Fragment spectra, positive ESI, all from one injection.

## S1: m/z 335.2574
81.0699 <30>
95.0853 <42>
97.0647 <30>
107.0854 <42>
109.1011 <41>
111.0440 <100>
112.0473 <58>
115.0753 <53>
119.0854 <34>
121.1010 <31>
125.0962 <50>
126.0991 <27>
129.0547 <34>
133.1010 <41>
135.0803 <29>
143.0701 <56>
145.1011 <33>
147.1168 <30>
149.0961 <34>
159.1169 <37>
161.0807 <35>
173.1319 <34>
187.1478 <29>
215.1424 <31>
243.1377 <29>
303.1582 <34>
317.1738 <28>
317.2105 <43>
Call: Fragments with one fitting formula: 159.1169 C12H15+, 143.0701 C7H11O3+, 125.0962 C8H13O+, 115.0753 C6H11O2+, 111.0440 C6H7O2+, 109.1011 C8H13+, 107.0854 C8H11+, 95.0853 C7H11+. Retention 9.9 min.

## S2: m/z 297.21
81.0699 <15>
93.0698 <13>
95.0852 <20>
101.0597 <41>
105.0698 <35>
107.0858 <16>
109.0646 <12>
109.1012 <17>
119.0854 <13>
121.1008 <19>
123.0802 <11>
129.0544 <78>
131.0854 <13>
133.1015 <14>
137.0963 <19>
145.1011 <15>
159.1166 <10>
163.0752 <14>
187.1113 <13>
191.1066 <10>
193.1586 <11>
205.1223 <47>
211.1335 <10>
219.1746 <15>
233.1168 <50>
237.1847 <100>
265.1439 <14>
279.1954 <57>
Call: Fragments with one fitting formula: 121.1008 C9H13+, 119.0854 C9H11+, 109.1012 C8H13+, 107.0858 C8H11+, 105.0698 C8H9+, 95.0852 C7H11+, 93.0698 C7H9+, 81.0699 C6H9+. Retention 9.7 min.

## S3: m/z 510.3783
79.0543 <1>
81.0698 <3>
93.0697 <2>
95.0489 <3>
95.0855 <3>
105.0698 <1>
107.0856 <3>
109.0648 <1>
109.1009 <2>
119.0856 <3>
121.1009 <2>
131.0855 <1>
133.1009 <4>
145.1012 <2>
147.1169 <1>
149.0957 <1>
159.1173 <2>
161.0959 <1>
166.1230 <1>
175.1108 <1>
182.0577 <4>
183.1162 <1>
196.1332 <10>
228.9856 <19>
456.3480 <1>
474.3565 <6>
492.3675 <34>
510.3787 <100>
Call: Fragments with one fitting formula: 121.1009 C9H13+, 119.0856 C9H11+, 109.1009 C8H13+, 107.0856 C8H11+, 95.0855 C7H11+, 95.0489 C6H7O+, 93.0697 C7H9+, 81.0698 C6H9+. Retention 10.0 min.

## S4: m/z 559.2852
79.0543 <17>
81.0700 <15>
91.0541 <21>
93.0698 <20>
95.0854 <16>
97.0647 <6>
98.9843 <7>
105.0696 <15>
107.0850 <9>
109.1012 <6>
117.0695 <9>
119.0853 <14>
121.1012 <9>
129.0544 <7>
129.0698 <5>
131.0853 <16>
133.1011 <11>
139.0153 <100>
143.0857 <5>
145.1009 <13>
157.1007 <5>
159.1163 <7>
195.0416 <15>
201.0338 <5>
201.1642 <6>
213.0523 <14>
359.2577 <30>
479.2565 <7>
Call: Fragments with one fitting formula: 131.0853 C10H11+, 119.0853 C9H11+, 105.0696 C8H9+, 95.0854 C7H11+, 93.0698 C7H9+, 91.0541 C7H7+, 81.0700 C6H9+, 79.0543 C6H7+. Retention 9.7 min.

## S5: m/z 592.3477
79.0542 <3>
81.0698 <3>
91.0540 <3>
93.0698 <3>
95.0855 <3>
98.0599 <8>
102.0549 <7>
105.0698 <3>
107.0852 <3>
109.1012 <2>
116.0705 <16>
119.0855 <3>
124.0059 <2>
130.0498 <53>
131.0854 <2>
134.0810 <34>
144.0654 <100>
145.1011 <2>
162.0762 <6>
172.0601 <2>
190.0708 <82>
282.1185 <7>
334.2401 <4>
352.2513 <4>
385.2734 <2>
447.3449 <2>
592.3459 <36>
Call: Fragments with one fitting formula: 162.0762 C6H12NO4+, 144.0654 C6H10NO3+, 134.0810 C5H12NO3+, 130.0498 C5H8NO3+, 116.0705 C5H10NO2+, 102.0549 C4H8NO2+, 98.0599 C5H8NO+. Retention 10.0 min.

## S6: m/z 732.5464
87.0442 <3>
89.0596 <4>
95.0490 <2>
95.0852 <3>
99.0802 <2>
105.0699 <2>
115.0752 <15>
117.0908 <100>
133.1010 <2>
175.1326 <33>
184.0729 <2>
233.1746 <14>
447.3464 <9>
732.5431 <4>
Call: Fragments with one fitting formula: 117.0908 C6H13O2+, 115.0752 C6H11O2+. Retention 9.8 min.

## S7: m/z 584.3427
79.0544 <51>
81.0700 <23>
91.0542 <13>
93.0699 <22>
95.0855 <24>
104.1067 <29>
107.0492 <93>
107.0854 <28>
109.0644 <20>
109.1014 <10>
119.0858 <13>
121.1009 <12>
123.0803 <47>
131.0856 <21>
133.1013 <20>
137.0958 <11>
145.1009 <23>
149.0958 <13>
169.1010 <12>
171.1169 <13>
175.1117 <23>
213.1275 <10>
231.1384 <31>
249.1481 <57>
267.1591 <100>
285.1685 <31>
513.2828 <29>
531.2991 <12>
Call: Fragments with one fitting formula: 123.0803 C8H11O+, 107.0854 C8H11+, 107.0492 C7H7O+, 104.1067 C5H14NO+, 95.0855 C7H11+, 93.0699 C7H9+, 81.0700 C6H9+, 79.0544 C6H7+. Retention 9.9 min.

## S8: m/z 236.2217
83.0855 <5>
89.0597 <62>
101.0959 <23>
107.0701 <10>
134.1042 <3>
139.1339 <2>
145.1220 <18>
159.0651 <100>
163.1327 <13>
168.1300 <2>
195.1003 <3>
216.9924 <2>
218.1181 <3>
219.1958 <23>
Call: Fragments with one fitting formula: 163.1327 C8H19O3+, 107.0701 C4H11O3+. Retention 9.9 min.

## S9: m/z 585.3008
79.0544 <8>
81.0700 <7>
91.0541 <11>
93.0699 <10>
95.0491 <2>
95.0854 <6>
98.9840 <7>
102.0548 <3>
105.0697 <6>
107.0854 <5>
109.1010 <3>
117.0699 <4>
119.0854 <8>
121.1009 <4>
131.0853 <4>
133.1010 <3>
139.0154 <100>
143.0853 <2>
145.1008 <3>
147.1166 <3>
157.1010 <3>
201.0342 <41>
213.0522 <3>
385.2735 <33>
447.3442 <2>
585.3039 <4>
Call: Fragments with one fitting formula: 119.0854 C9H11+, 105.0697 C8H9+, 95.0854 C7H11+, 93.0699 C7H9+, 91.0541 C7H7+, 81.0700 C6H9+, 79.0544 C6H7+. Retention 9.9 min.

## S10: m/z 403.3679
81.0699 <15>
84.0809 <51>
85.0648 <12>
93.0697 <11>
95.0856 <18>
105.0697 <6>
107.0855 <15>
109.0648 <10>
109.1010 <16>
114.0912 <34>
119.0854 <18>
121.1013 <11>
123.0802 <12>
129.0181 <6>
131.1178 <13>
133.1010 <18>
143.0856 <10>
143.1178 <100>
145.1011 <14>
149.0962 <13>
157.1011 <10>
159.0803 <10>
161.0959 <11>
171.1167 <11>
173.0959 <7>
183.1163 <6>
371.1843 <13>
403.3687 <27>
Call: Fragments with one fitting formula: 143.1178 C7H15N2O+, 119.0854 C9H11+, 114.0912 C6H12NO+, 109.1010 C8H13+, 107.0855 C8H11+, 95.0856 C7H11+, 84.0809 C5H10N+, 81.0699 C6H9+. Retention 9.8 min.

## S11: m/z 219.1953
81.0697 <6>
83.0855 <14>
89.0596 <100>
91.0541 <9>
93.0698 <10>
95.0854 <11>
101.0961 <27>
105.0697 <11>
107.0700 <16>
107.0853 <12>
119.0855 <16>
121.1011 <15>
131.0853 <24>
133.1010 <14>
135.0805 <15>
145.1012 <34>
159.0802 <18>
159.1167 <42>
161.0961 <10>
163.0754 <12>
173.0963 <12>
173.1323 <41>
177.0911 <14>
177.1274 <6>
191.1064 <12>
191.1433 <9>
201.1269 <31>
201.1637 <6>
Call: Fragments with one fitting formula: 107.0700 C4H11O3+, 101.0961 C6H13O+, 89.0596 C4H9O2+. Retention 9.9 min.

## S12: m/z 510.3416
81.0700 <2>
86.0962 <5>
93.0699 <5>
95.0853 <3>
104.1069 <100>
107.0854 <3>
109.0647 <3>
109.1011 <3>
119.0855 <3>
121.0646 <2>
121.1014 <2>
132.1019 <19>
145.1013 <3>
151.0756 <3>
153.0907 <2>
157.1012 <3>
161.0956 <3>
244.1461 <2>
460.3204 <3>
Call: Fragments with one fitting formula: 132.1019 C6H14NO2+, 104.1069 C5H14NO+, 86.0962 C5H12N+. Retention 9.7 min.

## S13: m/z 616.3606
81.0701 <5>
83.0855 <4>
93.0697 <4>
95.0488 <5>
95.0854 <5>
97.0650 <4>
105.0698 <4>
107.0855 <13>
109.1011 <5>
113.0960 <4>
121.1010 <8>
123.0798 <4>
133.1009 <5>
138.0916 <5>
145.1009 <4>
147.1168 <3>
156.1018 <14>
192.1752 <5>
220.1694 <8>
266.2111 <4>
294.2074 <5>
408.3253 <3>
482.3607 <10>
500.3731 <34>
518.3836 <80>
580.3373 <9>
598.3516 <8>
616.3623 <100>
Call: Fragments with one fitting formula: 156.1018 C8H14NO2+, 138.0916 C8H12NO+, 121.1010 C9H13+, 109.1011 C8H13+, 107.0855 C8H11+, 95.0854 C7H11+, 95.0488 C6H7O+, 81.0701 C6H9+. Retention 10.0 min.

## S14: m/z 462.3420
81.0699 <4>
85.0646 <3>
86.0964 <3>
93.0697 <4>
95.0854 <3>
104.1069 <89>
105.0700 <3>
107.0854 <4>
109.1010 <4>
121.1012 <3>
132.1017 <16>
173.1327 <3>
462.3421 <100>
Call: Fragments with one fitting formula: 132.1017 C6H14NO2+, 104.1069 C5H14NO+. Retention 10.0 min.

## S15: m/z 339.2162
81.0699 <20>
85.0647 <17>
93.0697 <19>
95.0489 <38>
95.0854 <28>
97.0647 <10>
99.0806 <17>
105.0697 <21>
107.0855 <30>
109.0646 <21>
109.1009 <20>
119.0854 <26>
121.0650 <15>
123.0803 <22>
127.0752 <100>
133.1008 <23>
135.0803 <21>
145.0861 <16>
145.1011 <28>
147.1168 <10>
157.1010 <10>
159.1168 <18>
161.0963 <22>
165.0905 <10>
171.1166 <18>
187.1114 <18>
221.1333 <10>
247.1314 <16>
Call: Fragments with one fitting formula: 135.0803 C9H11O+, 127.0752 C7H11O2+, 123.0803 C8H11O+, 119.0854 C9H11+, 107.0855 C8H11+, 105.0697 C8H9+, 95.0854 C7H11+, 95.0489 C6H7O+. Retention 9.7 min.

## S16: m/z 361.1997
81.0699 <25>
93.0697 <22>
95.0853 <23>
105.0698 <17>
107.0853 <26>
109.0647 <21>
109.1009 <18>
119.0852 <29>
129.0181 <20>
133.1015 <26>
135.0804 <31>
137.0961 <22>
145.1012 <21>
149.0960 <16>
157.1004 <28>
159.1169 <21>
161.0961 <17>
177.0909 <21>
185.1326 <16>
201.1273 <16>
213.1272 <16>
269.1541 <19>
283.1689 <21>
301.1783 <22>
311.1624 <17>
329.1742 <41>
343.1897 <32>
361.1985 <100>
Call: Fragments with one fitting formula: 157.1004 C12H13+, 137.0961 C9H13O+, 135.0804 C9H11O+, 119.0852 C9H11+, 107.0853 C8H11+, 95.0853 C7H11+, 93.0697 C7H9+, 81.0699 C6H9+. Retention 9.7 min.

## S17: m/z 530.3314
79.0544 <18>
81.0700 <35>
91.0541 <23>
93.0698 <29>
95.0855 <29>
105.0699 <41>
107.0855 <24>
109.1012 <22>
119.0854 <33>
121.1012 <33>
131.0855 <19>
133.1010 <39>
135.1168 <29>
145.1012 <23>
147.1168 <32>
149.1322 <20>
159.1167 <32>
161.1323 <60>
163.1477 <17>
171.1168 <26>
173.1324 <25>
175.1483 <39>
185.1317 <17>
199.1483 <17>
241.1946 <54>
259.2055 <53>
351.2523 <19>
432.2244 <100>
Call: Fragments with one fitting formula: 161.1323 C12H17+, 159.1167 C12H15+, 147.1168 C11H15+, 121.1012 C9H13+, 119.0854 C9H11+, 105.0699 C8H9+, 93.0698 C7H9+, 81.0700 C6H9+. Retention 9.8 min.

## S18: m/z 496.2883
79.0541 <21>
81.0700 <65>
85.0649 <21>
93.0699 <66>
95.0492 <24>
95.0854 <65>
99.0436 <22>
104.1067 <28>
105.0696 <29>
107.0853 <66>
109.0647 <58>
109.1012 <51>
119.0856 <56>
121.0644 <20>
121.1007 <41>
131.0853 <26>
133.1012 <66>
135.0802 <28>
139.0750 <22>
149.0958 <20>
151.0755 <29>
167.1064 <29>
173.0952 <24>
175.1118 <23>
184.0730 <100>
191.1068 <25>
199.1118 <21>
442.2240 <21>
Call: Fragments with one fitting formula: 121.1007 C9H13+, 119.0856 C9H11+, 109.1012 C8H13+, 109.0647 C7H9O+, 107.0853 C8H11+, 95.0854 C7H11+, 93.0699 C7H9+, 81.0700 C6H9+. Retention 9.8 min.

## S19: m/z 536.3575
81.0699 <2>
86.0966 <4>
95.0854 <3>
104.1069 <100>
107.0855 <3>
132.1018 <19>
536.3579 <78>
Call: Fragments with one fitting formula: 132.1018 C6H14NO2+, 104.1069 C5H14NO+. Retention 10.0 min.
